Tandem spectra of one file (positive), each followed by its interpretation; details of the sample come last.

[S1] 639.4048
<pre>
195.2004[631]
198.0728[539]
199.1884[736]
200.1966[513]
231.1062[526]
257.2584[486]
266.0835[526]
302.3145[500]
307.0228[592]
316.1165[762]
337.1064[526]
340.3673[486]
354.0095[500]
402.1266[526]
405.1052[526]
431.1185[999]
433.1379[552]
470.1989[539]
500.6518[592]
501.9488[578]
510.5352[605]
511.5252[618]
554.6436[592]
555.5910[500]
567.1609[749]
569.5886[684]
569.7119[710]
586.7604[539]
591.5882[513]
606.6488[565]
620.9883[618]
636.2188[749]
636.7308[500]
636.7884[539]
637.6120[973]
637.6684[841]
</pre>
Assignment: Best ion formula, uncertain: C33H60NaO10+. This scan alone may not settle the call. It comes off at 690 s.

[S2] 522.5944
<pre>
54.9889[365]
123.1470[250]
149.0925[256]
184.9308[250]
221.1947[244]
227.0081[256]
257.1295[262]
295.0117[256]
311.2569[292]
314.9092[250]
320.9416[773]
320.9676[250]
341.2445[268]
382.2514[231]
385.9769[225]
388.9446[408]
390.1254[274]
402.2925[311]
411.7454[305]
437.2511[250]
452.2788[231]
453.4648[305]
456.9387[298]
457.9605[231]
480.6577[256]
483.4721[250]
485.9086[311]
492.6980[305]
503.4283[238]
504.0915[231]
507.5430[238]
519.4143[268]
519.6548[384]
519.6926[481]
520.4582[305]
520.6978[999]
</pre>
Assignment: Best ion formula, uncertain: C36H76N+. This scan alone may not settle the call. It comes off at 698 s.

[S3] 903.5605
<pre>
159.0040[183] (C4H3N2O5+)
227.0049[999]
228.0049[167]
363.0147[312]
431.0176[442]
459.3246[188]
460.3389[275]
461.3366[154]
473.3419[163]
492.3712[213] (C29H50NO5+)
499.0265[188]
505.3375[206]
506.3452[133]
519.3597[190]
520.3724[545]
521.3745[234]
537.3704[211]
538.3934[215] (C34H52NO4+)
539.3915[250]
548.4131[197] (C36H54NO3+)
565.3799[539]
566.3713[225]
568.0292[179]
592.4163[142]
606.4296[142]
607.4197[236]
625.4130[415]
626.4199[135]
634.4276[167]
635.0338[165]
635.4324[231]
637.0474[174]
703.0301[179]
839.0426[181]
885.7594[206]
886.7582[154]
</pre>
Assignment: Ion C55H75N4O7+, likely [M+H]+ of C55H74N4O7; structure open. Class: Tetrapyrroles and derivatives. This scan alone may not settle the call. It comes off at 702 s.
Candidates for C55H74N4O7 [M+H]+, with the chance of each: C=Cc1c(C)c2cc3nc(c4c5nc(cc6[nH]c(cc1[nH]2)c(C)c6CC)C(C)=C5C(=O)OC4(O)C(=O)OC)C(CCC(=O)OCC=C(C)CCCC(C)CCCC(C)CCCC(C)C)C3C (0.09); CCC1=C(C)C2=NC1=CC1=C(C)C3=C(O)C(O)(C(=O)OC)C(=C4NC(=CC5=NC(=C2)C(C(C)=O)=C5C)C(C)C4CCC(=O)OCC=C(C)CCCC(C)CCCC(C)CCCC(C)C)C3=N1 (0.03); other (0.88)

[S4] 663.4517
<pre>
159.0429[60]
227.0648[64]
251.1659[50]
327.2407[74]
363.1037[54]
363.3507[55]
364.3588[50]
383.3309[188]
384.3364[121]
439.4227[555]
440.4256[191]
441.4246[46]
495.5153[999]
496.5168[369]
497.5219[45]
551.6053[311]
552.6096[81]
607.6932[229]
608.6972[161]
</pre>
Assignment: Composition C42H64O4P+; not identified further. This scan alone may not settle the call. Some main peaks are unassigned, so the spectrum may be mixed. It comes off at 706 s.

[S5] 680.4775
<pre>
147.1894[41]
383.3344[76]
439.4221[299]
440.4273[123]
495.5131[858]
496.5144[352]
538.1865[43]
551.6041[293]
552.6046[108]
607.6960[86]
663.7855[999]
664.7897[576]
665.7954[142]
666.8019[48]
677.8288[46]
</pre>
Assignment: Best ion formula, uncertain: C42H67NO4P+. This scan alone may not settle the call. Some main peaks are unassigned, so the spectrum may be mixed. It comes off at 707 s.

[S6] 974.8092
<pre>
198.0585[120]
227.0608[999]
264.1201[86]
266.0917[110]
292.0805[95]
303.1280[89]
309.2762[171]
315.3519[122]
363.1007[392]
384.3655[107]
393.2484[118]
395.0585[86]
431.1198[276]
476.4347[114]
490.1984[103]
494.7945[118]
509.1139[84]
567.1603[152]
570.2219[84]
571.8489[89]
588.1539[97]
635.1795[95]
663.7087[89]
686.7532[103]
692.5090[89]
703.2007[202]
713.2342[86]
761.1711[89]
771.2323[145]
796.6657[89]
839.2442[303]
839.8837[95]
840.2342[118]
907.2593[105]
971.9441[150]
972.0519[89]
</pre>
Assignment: Best ion formula, uncertain: C63H108NO6+. This scan alone may not settle the call. Some main peaks are unassigned, so the spectrum may be mixed. It comes off at 714 s.

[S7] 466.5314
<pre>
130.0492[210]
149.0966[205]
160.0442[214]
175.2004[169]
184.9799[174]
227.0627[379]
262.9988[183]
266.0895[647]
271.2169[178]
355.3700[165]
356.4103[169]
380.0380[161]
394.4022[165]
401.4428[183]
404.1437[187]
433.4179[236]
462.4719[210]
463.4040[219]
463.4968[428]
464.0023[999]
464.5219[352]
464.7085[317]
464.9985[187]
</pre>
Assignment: Best ion formula, uncertain: C32H68N+. This scan alone may not settle the call. It comes off at 717 s.

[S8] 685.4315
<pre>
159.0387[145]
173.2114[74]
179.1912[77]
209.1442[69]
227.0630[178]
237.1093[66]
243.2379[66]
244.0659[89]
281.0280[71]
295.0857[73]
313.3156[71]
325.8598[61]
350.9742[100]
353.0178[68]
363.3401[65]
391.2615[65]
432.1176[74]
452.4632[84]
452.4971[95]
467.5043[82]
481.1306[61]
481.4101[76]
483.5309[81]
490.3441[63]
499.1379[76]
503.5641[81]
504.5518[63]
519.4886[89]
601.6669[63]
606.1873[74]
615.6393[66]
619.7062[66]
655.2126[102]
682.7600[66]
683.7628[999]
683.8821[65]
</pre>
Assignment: Best ion formula, uncertain: C42H63NaO4P+. This ion alone may not settle the call. It comes off at 720 s.

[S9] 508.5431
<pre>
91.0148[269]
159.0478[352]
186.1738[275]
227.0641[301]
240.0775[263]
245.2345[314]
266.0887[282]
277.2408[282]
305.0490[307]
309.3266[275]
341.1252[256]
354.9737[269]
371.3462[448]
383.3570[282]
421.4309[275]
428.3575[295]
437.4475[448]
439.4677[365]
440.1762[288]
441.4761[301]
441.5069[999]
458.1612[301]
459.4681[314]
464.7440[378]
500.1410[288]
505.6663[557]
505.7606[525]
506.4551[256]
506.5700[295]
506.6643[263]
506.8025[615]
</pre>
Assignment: Best ion formula, uncertain: C34H70NO+. This scan alone may not settle the call. It comes off at 727 s.

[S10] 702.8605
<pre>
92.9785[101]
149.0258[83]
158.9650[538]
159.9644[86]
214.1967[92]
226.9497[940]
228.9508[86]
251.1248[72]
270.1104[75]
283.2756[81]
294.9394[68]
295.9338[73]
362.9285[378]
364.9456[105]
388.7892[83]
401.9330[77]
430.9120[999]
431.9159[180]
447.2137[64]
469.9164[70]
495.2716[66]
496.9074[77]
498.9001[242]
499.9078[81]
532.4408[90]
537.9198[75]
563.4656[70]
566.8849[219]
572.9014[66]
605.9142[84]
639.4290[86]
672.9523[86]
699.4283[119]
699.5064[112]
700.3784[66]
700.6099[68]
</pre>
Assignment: Probably not a sample metabolite as such: salt cluster ion, C10H6O16F6Na9+. It comes off at 733 s.

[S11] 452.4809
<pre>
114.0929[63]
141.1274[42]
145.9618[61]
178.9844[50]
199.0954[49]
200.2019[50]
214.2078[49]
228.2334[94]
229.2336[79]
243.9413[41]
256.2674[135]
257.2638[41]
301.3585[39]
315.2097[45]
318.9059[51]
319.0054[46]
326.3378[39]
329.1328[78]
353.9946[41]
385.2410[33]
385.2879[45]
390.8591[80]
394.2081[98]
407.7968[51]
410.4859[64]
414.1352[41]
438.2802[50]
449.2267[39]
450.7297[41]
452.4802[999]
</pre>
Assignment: Best ion formula, uncertain: C30H62NO+. This scan alone may not settle the call. It comes off at 743 s.

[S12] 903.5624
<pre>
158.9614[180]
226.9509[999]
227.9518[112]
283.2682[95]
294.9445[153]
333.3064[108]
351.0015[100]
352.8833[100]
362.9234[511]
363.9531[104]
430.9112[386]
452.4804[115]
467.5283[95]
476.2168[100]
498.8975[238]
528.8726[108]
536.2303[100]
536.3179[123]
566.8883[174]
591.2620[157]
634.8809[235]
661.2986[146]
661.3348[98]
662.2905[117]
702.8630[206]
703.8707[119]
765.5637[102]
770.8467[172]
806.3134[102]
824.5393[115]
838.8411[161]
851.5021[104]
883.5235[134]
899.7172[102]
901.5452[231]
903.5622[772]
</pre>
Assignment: Best ion formula, uncertain: C55H75N4O7+. This scan alone may not settle the call. Some main peaks are unassigned, so the spectrum may be mixed. It comes off at 744 s.

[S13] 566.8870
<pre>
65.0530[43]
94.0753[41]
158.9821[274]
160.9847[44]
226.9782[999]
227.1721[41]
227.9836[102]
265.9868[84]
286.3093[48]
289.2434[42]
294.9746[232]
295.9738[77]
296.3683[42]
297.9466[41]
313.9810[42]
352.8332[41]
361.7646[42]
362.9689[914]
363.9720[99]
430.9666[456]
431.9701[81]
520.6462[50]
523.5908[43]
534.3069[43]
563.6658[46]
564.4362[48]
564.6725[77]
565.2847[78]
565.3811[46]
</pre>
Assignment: Likely inorganic or metal-containing ion. It comes off at 748 s.

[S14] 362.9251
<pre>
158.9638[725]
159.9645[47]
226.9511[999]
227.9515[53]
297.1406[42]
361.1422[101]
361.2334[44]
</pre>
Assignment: Likely inorganic or metal-containing ion. It comes off at 751 s.

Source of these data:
Source: Cyanobacteria
Acquired on: maXis
Preparation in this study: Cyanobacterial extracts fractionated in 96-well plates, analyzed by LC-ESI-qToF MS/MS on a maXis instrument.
This injection: method: LC-ESI-qToF MS/MS, maXis
Dataset: Cyanobacteria
Repository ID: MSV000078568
